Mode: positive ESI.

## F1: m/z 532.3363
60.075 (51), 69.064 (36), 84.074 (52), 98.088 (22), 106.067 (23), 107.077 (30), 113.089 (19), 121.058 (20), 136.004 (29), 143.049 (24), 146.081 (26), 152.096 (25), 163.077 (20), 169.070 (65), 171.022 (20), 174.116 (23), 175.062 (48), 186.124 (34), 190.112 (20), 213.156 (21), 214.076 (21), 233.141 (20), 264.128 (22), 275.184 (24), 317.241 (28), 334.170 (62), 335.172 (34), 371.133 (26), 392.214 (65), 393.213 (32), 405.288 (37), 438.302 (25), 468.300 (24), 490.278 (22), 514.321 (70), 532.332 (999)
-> By mass alone: 146.081 C6H12NO3+. RT = 3.3 min

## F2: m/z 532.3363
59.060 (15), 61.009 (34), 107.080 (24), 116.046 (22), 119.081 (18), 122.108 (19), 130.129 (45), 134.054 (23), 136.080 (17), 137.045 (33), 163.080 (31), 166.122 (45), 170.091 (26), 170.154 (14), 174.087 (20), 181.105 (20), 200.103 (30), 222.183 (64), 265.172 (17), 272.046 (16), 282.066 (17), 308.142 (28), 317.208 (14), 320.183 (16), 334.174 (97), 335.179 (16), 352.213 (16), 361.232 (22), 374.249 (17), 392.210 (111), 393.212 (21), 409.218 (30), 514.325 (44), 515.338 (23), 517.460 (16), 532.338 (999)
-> Neutral losses: H2O to 514.325. By mass alone: 107.080 C3H11N2O2+, 59.060 C2H7N2+. RT = 3.3 min

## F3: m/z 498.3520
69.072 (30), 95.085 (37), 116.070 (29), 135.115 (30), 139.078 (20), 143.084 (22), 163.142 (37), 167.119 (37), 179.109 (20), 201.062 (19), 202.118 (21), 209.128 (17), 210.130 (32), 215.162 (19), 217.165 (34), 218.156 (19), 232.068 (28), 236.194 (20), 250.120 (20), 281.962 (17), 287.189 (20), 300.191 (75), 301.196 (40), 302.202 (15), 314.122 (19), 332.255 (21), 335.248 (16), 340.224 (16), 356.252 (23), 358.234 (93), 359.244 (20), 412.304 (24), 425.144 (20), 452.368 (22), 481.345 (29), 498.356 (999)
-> By mass alone: 167.119 C9H15N2O+, 116.070 C5H10NO2+. RT = 3.3 min

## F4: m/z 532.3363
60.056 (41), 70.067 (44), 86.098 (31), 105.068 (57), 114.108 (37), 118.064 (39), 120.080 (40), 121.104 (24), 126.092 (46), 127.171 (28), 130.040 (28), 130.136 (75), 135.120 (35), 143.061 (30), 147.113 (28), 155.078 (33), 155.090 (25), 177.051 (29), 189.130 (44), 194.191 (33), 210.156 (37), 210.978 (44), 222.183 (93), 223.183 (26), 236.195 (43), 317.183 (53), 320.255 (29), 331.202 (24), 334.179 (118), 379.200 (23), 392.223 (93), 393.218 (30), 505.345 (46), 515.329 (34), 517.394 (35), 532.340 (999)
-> By mass alone: 126.092 C7H12NO+. RT = 3.3 min

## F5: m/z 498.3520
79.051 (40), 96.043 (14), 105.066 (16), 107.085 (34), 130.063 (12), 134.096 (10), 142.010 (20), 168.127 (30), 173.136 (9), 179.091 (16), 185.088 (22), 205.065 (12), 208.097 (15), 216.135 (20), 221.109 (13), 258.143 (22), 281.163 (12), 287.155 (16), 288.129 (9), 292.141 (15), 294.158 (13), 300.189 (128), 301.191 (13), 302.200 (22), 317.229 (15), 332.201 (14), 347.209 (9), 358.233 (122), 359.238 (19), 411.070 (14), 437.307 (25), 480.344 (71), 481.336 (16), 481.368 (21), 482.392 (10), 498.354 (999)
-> Neutral losses: H2O to 480.344. By mass alone: 134.096 C9H12N+. RT = 3.3 min

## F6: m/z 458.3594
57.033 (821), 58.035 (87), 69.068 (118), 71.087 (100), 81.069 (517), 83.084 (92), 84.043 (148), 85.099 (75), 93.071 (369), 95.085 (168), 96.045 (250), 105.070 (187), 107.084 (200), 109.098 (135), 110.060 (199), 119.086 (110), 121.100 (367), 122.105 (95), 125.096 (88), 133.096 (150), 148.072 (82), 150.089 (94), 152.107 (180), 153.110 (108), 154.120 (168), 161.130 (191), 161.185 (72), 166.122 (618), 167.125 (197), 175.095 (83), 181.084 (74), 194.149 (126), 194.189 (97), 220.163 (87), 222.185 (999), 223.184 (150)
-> By mass alone: 133.096 C5H13N2O2+, 119.086 C9H11+, 105.070 C8H9+, 93.071 C7H9+, 83.084 C6H11+, 57.033 C3H5O+. RT = 3.3 min

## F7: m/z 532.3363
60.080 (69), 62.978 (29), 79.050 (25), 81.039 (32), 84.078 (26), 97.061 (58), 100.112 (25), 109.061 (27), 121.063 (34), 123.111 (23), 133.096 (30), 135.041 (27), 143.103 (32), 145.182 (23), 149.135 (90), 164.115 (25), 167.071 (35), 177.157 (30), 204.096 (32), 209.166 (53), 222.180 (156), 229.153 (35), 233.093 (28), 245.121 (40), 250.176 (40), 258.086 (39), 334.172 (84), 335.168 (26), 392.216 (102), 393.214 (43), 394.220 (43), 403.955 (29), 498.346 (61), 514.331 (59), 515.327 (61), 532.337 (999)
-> Neutral losses: H2S to 498.346. By mass alone: 133.096 C5H13N2O2+, 100.112 C6H14N+, 60.080 C3H10N+. RT = 3.3 min

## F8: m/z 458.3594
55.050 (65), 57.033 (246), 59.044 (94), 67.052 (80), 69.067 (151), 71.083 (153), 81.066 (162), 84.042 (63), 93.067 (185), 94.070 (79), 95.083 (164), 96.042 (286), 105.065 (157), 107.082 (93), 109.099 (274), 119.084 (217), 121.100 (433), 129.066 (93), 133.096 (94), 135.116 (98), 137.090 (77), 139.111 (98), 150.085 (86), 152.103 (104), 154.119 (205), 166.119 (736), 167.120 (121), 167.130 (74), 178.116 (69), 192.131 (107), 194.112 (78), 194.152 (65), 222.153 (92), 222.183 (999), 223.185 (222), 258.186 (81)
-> By mass alone: 105.065 C3H9N2O2+, 57.033 C3H5O+. RT = 3.3 min

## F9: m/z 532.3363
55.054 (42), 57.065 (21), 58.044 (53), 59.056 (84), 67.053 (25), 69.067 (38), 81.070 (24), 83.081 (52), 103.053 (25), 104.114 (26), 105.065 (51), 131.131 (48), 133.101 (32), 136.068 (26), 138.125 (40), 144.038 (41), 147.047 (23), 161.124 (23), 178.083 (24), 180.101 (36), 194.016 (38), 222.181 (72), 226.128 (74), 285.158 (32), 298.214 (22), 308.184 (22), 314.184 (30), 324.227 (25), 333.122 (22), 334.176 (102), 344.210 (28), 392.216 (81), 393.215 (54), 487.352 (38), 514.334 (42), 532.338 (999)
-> By mass alone: 105.065 C3H9N2O2+, 55.054 C4H7+. RT = 3.3 min

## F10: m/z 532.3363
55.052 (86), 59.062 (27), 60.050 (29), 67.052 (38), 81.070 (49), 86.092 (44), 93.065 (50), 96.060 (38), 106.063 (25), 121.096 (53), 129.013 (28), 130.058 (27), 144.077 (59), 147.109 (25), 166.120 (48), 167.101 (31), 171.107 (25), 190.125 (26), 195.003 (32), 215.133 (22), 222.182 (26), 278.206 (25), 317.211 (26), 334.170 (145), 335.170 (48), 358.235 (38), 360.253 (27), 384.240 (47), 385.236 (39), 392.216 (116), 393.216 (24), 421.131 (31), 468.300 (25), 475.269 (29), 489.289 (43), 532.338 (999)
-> By mass alone: 121.096 C4H13N2O2+, 81.070 C6H9+, 59.062 C2H7N2+. RT = 3.3 min

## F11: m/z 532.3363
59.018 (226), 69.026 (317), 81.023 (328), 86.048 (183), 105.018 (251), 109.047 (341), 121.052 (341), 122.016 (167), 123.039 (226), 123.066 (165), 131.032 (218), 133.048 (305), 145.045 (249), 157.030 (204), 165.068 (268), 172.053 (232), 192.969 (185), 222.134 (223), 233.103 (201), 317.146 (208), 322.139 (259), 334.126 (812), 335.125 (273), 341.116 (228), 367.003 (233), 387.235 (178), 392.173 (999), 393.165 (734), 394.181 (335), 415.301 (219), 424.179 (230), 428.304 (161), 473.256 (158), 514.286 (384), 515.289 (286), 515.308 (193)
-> Neutral losses: NH3 to 515.308. By mass alone: 105.018 C3H5O4+. RT = 3.3 min

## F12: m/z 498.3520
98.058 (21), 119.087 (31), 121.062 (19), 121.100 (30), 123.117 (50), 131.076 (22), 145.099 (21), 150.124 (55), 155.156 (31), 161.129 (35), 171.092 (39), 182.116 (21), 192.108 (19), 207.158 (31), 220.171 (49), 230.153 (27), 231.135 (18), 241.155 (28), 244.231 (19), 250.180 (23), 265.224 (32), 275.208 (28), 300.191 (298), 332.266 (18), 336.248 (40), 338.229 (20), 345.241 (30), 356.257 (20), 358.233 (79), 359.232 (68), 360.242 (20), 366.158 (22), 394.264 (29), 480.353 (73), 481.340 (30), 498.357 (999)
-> Ranked ion formulas (unconfirmed): C26H48N3O6+ 0.10. By mass alone: 123.117 C9H15+. RT = 3.4 min

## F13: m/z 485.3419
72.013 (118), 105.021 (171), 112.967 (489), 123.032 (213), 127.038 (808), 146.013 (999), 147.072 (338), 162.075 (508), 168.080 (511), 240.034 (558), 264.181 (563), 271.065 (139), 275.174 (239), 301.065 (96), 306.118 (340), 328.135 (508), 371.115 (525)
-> Ion formula C25H50NaO7+; adduct and structure open. This ion alone may not settle the call. RT = 3.5 min

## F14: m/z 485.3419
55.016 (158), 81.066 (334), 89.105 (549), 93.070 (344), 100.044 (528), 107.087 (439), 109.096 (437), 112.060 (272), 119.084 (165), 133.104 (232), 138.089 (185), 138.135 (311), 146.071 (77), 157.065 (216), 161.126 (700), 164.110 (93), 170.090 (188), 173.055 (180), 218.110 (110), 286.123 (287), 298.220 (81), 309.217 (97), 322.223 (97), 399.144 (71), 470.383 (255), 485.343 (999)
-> By mass alone: 107.087 C8H11+, 93.070 C7H9+. RT = 3.5 min

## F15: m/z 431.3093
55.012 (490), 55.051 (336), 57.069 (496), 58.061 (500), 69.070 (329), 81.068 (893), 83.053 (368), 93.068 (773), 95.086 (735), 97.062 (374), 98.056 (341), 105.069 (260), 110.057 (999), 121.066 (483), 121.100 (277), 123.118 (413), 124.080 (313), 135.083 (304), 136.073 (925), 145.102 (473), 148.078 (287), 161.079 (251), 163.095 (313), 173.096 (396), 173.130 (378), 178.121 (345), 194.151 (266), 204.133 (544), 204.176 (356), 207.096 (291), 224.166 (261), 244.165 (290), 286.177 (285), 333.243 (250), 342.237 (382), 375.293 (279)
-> By mass alone: 123.118 C9H15+, 95.086 C7H11+, 69.070 C5H9+, 57.069 C4H9+. RT = 3.5 min

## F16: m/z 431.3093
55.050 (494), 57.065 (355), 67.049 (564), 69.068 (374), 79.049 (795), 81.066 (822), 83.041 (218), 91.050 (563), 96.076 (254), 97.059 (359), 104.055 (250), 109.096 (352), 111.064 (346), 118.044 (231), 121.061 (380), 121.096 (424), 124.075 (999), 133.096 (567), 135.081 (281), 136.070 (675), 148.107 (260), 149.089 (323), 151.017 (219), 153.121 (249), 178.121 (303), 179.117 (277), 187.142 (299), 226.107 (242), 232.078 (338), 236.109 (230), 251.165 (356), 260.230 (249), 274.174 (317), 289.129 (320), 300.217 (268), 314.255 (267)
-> Best ion formula, uncertain: C22H43N2O6+. This spectrum alone may not be enough to confirm it. RT = 3.5 min

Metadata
Species named by the depositors: Marine sponges, algae and tunicates
Preparation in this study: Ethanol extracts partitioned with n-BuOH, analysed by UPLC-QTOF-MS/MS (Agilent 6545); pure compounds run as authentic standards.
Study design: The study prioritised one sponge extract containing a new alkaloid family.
Extract: n-BuOH partition of EtOH extract
Material: marine sponge n-BuOH extract
Method: UPLC-QTOF MS/MS, Agilent 6545
Title: Marine Specimens Lab
